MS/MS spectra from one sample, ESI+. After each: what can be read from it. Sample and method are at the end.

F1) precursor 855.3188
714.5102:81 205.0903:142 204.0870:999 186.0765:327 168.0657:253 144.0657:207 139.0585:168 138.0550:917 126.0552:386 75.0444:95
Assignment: [M+H]+ of C32H55NO25; a weak lead is CC(=O)NC1C(OC2C(O)C(CO)OC(OC3C(CO)OC(OC4OC(C)C(O)C(O)C4O)C(O)C3O)C2O)OC(CO)C(O)C1OC1OC(CO)C(O)C(O)C1O or something close to it. Class: Organooxygen compounds. The selected precursor is its M+1 isotope peak. Estimated probability 0.52. RT = 0.4 min

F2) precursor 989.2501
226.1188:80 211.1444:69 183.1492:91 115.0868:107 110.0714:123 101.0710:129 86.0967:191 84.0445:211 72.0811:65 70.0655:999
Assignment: Fragments with one fitting formula: 115.0868 C5H11N2O+, 110.0714 C5H8N3+, 101.0710 C4H9N2O+, 86.0967 C5H12N+, 84.0445 C4H6NO+, 72.0811 C4H10N+, 70.0655 C4H8N+. RT = 4.6 min

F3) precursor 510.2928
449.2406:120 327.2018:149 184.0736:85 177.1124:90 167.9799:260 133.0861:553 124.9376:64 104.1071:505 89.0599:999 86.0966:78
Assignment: Fragments with one fitting formula: 133.0861 C6H13O3+, 104.1071 C5H14NO+, 89.0599 C4H9O2+, 86.0966 C5H12N+. RT = 5.7 min

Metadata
Sample origin: Homo sapiens
MS platform: Q Exactive
Material: human milk
